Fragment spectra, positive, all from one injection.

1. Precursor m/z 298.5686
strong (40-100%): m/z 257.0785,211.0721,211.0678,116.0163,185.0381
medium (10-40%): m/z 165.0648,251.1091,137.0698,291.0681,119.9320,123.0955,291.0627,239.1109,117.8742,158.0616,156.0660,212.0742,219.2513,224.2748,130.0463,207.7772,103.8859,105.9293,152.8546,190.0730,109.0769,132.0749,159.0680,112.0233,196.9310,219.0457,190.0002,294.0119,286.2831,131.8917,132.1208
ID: Unknown. Retention time: 1.7 min. Energy setting: 15.

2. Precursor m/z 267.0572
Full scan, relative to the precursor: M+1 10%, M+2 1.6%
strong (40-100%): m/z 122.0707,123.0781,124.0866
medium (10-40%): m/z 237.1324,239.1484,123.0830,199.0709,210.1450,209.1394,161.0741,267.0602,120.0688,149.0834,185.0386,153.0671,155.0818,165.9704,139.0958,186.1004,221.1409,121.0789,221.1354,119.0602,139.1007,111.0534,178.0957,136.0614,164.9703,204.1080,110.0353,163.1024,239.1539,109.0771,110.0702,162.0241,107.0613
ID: Fragments with one fitting formula: 155.0818 C7H11N2O2+. Retention time: 1.8 min. Energy setting: 15.

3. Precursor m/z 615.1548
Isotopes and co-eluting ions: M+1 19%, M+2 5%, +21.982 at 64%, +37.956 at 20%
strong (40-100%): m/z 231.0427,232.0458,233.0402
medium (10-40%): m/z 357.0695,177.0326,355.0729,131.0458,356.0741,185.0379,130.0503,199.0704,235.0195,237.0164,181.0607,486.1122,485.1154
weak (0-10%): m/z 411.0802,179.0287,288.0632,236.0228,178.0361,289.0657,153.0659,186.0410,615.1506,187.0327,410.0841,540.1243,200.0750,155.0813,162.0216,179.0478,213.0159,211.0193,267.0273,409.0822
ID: Fragments with one fitting formula: 130.0503 C5H8NO3+. Retention time: 1.9 min. Energy setting: 15.

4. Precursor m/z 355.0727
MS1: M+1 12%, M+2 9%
strong (40-100%): m/z 177.0322 [C5H9N2O3S+],131.0457 [C4H7N2O3+],235.0198 [C7H11N2O3S2+]
medium (10-40%): m/z 130.0498 [C5H8NO3+],131.9942 [C4H6NS2+],113.0348 [C4H5N2O2+],160.0068 [C5H6NO3S+],144.0108 [C5H6NO2S+],116.0188,112.0392 [C5H6NO2+]
weak (0-10%): m/z 163.9854,179.0500,179.0287,161.0790,162.0188,112.0873 [C5H10N3+],189.0177,175.1214,162.0246,229.1243,160.0028,100.0219 [C4H6NS+],143.0453 [C5H7N2O3+],148.9671,178.0350,202.0385 [C4H12NO6S+],296.2693,237.0157,184.2297,355.0775 [C10H19N4O6S2+ (precursor)],116.0691,160.0717,127.0320,262.1536,145.1006,201.0321
ID: [M+H]+ of C10H18N4O6S2; a weak lead is Cys-Gly disulfide, NC(CSSCC(N)C(=O)NCC(=O)O)C(=O)NCC(=O)O or something close to it. Confidence 0.52. Retention time: 1.9 min. Energy setting: 15.
Ranked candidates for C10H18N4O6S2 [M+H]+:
  Cys-Gly disulfide, NC(CSSCC(N)C(=O)NCC(=O)O)C(=O)NCC(=O)O (0.36)
  other (0.64)

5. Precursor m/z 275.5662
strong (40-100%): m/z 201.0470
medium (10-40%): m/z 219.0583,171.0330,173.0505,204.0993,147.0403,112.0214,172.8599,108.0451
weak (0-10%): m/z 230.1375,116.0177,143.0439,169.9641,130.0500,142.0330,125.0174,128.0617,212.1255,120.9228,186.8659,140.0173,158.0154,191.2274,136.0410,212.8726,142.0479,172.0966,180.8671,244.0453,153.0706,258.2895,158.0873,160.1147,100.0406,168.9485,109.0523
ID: Likely multiply charged ion. This ion alone may not settle the call. Confidence 0.90. Retention time: 2.0 min. Energy setting: 15.

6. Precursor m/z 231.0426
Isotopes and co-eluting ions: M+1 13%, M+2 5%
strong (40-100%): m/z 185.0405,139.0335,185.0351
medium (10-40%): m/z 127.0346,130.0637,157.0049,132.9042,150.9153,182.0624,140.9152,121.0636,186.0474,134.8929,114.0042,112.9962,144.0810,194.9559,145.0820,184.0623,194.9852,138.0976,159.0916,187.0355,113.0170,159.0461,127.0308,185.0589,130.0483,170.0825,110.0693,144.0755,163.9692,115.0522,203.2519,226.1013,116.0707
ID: Tentative composition C8H11N2O4S+. This scan alone may not settle the call. Much of the strong signal is not assigned to this ion. Retention time: 2.1 min. Energy setting: 15.

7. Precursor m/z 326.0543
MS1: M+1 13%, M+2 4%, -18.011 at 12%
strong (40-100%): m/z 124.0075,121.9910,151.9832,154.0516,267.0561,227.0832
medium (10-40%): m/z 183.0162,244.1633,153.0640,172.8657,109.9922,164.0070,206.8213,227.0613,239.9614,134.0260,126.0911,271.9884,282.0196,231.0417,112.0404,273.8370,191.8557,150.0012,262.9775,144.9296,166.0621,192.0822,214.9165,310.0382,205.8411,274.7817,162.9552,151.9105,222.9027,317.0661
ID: Likely multiply charged ion. This ion alone may not settle the call. Confidence 0.90. Retention time: 2.2 min. Energy setting: 15.

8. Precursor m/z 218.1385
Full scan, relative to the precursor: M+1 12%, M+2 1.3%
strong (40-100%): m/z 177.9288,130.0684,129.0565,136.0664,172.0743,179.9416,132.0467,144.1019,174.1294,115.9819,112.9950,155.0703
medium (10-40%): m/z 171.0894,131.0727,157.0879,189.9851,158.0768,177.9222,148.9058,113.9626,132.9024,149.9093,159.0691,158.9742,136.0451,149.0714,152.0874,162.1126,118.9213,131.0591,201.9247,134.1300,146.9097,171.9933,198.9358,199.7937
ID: Tentative composition C10H20NO4+. This scan alone may not settle the call. Much of the strong signal is not assigned to this ion. Retention time: 2.2 min. Energy setting: 15.

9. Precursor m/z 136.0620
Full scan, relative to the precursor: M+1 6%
strong (40-100%): m/z 119.0352 [C5H3N4+ loss of NH3],136.0616 [C5H6N5+ (precursor)]
medium (10-40%): m/z 110.0344
weak (0-10%): m/z 119.1149,120.0409,120.0340,120.0191,109.0492
ID: Ion formula C5H6N5+; adduct and structure open. This scan alone may not settle the call. Confidence 0.98. Retention time: 2.3 min. Energy setting: 15.

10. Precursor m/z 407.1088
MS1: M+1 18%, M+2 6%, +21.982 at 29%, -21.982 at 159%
strong (40-100%): m/z 407.1084 [C14H20N6NaO5S+ (precursor)],362.0876 [C13H17N5NaO4S+ loss of CH3NO]
medium (10-40%): m/z 158.0448 [C6H8NO4+],363.0908
weak (0-10%): m/z 272.0592,231.0442,136.0619 [C5H6N5+ protonated adenine],364.0798,364.0878,272.0501,140.0678
ID: [M+Na]+ of C14H20N6O5S, probably S-adenosylhomocysteine, Nc1ncnc2c1ncn2C1OC(CSCCC(N)C(=O)O)C(O)C1O. Likely class: 5'-deoxyribonucleosides. Confidence 0.83. Retention time: 2.4 min. Energy setting: 15.
Ranked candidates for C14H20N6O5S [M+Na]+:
  S-adenosylhomocysteine, Nc1ncnc2c1ncn2C1OC(CSCCC(N)C(=O)O)C(O)C1O (0.83)
  Nc1ccnc2c1nnn2C1OC(CSCCC(N)C(=O)O)C(O)C1O (0.05)
  other (0.12)

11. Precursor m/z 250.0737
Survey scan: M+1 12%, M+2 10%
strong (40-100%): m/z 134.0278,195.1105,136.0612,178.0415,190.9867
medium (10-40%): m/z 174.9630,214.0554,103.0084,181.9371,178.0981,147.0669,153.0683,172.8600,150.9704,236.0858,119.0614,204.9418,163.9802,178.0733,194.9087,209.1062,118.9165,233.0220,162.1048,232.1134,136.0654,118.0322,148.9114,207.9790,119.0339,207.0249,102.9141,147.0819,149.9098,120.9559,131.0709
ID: Losses from the precursor: C5H8O4 to 118.0322. Fragments with one fitting formula: 131.0709 C6H11O3+. Retention time: 2.4 min. Energy setting: 15.

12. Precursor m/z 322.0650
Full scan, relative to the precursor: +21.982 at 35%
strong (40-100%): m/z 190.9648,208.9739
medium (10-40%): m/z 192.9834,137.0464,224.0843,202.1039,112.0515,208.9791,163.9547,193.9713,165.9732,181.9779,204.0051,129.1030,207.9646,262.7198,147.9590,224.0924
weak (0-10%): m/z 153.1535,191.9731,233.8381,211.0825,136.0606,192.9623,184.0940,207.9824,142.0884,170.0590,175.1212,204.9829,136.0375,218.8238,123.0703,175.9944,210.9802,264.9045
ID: Tentative composition C9H18NNaO8P+. This scan alone may not settle the call. Much of the strong signal is not assigned to this ion. Retention time: 2.6 min. Energy setting: 15.

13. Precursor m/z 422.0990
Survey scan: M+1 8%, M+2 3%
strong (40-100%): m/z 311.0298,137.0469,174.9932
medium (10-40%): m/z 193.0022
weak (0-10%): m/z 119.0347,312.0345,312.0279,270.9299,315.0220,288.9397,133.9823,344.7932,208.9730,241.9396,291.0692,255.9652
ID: Likely multiply charged ion. This ion alone may not settle the call. Confidence 0.90. Retention time: 2.7 min. Energy setting: 15.

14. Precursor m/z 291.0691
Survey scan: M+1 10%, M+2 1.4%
strong (40-100%): m/z 159.0278 [C5H4N4NaO+]
weak (0-10%): m/z 160.0301
ID: [M+Na]+ of C10H12N4O5; best candidate, uncertain: Inosine, O=c1nc[nH]c2c1ncn2C1OC(CO)C(O)C1O. Confidence 0.65. Retention time: 2.8 min. Energy setting: 15.
Ranked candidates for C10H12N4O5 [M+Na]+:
  Inosine, O=c1nc[nH]c2c1ncn2C1OC(CO)C(O)C1O (0.65)
  other (0.35)

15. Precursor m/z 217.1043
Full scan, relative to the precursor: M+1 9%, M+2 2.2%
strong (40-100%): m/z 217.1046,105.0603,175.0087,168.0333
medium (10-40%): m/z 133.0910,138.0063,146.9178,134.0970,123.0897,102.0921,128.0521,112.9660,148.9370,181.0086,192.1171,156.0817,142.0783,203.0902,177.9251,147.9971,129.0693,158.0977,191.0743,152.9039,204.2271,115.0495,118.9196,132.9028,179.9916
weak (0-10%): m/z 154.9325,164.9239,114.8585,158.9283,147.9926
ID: Fragments with one fitting formula: 129.0693 C10H9+. Retention time: 3.1 min. Energy setting: 15.

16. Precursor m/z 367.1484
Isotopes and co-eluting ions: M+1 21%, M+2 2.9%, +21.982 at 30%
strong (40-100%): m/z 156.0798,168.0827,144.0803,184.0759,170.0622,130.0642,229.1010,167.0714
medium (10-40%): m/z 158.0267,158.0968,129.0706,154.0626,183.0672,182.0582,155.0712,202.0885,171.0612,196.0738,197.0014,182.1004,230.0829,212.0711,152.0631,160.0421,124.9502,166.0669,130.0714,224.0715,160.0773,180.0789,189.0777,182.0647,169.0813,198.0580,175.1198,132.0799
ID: The ion at 184.0759 would be the monomer if this is a proton-bound dimer. Fragments with one fitting formula: 158.0968 C11H12N+, 155.0712 C8H11O3+, 144.0803 C10H10N+, 132.0799 C9H10N+, 129.0706 C10H9+. Retention time: 3.1 min. Energy setting: 15.

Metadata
Instrument: Waters SYNAPT G2-S
